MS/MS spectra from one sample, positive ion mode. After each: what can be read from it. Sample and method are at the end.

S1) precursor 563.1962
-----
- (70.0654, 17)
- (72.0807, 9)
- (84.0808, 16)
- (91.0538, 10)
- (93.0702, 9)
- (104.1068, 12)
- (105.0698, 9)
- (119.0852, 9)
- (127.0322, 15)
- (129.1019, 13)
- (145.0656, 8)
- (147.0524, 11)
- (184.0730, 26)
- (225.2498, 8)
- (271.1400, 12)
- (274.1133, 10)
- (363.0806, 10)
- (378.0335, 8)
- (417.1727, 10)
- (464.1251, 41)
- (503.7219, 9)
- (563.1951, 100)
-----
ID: Low-mass fragments fit 129.1019 C6H13N2O+, 119.0852 C9H11+, 105.0698 C8H9+, 104.1068 C5H14NO+, 93.0702 C7H9+, 91.0538 C7H7+, 84.0808 C5H10N+, 72.0807 C4H10N+, 70.0654 C4H8N+. Possible markers: 104.1068 (choline), 91.0538 (benzyl or tropylium), 84.0808 (lysine or pipecolate immonium). Elutes at 4.7 min.

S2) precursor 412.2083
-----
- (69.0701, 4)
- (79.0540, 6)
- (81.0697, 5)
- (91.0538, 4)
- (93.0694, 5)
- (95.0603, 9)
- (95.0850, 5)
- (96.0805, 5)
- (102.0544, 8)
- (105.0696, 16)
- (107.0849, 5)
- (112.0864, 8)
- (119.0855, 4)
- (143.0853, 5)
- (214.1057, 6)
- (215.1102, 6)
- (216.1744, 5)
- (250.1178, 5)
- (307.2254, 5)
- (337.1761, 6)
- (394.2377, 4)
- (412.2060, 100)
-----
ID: Ranked ion formulas (unconfirmed): C19H30N3O7+ 0.63; C20H26N7O3+ 0.10. Top candidate: [M+H]+ of C19H29N3O7. Assuming C19H30N3O7+: assigned ions: 337.1761 C17H25N2O5+, 250.1178 C12H16N3O3+, 216.1744 C15H22N+, 143.0853 C11H11+, 119.0855 C9H11+, 112.0864 C5H10N3+, 107.0849 C8H11+, 105.0696 C8H9+, 102.0544 C4H8NO2+, 96.0805 C6H10N+, 95.0850 C7H11+, 95.0603 C5H7N2+, 93.0694 C7H9+, 91.0538 C7H7+, 81.0697 C6H9+, 79.0540 C6H7+, 69.0701 C5H9+. Losses from the precursor: C2H5NO2 to 337.1761. Elutes at 4.7 min.

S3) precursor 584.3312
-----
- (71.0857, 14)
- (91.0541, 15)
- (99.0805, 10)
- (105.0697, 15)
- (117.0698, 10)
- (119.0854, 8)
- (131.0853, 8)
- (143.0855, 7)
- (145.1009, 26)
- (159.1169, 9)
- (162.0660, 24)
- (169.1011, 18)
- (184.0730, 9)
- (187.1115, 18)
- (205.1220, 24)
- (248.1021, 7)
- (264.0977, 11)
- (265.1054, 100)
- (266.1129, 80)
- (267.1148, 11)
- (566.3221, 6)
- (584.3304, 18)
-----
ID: Ranked ion formulas (unconfirmed): C32H46N3O7+ 0.15. Low-mass fragments fit 169.1011 C13H13+, 159.1169 C12H15+, 145.1009 C11H13+, 143.0855 C11H11+, 119.0854 C9H11+, 117.0698 C9H9+, 105.0697 C8H9+, 99.0805 C6H11O+, 91.0541 C7H7+, 71.0857 C5H11+. Elutes at 4.9 min.

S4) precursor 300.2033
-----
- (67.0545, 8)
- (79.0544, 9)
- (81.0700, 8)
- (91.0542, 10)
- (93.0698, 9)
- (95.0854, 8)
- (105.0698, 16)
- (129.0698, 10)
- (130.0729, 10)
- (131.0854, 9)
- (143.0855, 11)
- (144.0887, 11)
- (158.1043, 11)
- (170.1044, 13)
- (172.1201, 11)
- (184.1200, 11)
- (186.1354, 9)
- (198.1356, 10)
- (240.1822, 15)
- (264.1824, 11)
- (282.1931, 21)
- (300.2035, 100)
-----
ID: Ion formula C20H27O2+; adduct and structure open. The selected precursor is its M+1 isotope peak. Elutes at 4.9 min.

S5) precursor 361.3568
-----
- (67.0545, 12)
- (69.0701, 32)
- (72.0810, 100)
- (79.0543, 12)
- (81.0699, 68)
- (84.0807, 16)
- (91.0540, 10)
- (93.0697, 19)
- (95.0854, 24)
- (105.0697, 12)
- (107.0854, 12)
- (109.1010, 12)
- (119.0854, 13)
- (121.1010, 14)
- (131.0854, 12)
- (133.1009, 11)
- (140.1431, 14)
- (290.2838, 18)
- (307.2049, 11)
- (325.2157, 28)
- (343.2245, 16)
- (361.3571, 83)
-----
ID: Best ion formula, uncertain: C24H45N2+. Estimated probability 0.61. Elutes at 4.9 min.
Fragment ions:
67.0545 = C5H7+
69.0701 = C5H9+
72.0810 = C4H10N+
79.0543 = C6H7+
81.0699 = C6H9+
84.0807 = C5H10N+
91.0540 = C7H7+
93.0697 = C7H9+
95.0854 = C7H11+
105.0697 = C8H9+
107.0854 = C8H11+
109.1010 = C8H13+
119.0854 = C9H11+
121.1010 = C9H13+
133.1009 = C10H13+
140.1431 = C9H18N+
290.2838 = C20H36N+ (loss of C4H9N)
361.3571 = C24H45N2+ (precursor)

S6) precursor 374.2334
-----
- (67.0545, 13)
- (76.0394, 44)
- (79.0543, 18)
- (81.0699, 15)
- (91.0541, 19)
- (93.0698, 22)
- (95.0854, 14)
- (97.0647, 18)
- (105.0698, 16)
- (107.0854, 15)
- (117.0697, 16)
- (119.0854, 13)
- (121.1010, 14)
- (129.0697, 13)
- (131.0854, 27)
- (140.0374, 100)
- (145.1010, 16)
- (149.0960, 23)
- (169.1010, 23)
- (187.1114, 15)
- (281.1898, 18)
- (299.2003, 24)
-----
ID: Ion formula C22H32NO4+; adduct and structure open. Class: Carboxylic acids and derivatives. Estimated probability 0.97. Elutes at 5.0 min.
Fragment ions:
67.0545 = C5H7+
76.0394 = C2H6NO2+
79.0543 = C6H7+
81.0699 = C6H9+
91.0541 = C7H7+
93.0698 = C7H9+
95.0854 = C7H11+
97.0647 = C6H9O+
105.0698 = C8H9+
107.0854 = C8H11+
117.0697 = C9H9+
119.0854 = C9H11+
121.1010 = C9H13+
129.0697 = C10H9+
145.1010 = C11H13+
149.0960 = C10H13O+
169.1010 = C13H13+
187.1114 = C13H15O+ (loss of C9H17NO3)
281.1898 = C20H25O+ (loss of C2H7NO3)
299.2003 = C20H27O2+ (loss of C2H5NO2)

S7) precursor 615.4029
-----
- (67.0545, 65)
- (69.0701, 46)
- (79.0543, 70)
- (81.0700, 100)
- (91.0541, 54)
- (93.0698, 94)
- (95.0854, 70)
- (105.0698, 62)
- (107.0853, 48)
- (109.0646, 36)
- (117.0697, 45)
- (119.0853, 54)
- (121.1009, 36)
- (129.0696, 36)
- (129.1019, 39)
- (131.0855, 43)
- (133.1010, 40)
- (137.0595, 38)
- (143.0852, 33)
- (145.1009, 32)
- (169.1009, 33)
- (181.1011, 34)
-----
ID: Ranked ion formulas (unconfirmed): C32H59N2O7S+ 0.08. Low-mass fragments fit 169.1009 C13H13+, 145.1009 C11H13+, 143.0852 C11H11+, 133.1010 C10H13+, 129.1019 C6H13N2O+, 129.0696 C10H9+, 121.1009 C9H13+, 119.0853 C9H11+, 117.0697 C9H9+, 109.0646 C7H9O+, 107.0853 C8H11+, 105.0698 C8H9+, 95.0854 C7H11+, 93.0698 C7H9+, 91.0541 C7H7+, 81.0700 C6H9+, 79.0543 C6H7+, 69.0701 C5H9+, 67.0545 C5H7+. Possible markers: 91.0541 (benzyl or tropylium). Elutes at 5.0 min.

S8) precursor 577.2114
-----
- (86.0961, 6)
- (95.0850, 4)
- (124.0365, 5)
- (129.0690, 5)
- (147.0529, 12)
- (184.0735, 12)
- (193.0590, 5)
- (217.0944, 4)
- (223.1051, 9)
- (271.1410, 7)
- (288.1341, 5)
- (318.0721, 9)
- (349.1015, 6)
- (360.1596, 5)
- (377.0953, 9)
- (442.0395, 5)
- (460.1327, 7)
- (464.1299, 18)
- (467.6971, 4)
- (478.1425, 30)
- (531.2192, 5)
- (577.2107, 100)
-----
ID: Low-mass fragments fit 95.0850 C7H11+, 86.0961 C5H12N+. Elutes at 5.0 min.

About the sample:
Source given for the study: environmental samples
Acquired on: Q Exactive
Study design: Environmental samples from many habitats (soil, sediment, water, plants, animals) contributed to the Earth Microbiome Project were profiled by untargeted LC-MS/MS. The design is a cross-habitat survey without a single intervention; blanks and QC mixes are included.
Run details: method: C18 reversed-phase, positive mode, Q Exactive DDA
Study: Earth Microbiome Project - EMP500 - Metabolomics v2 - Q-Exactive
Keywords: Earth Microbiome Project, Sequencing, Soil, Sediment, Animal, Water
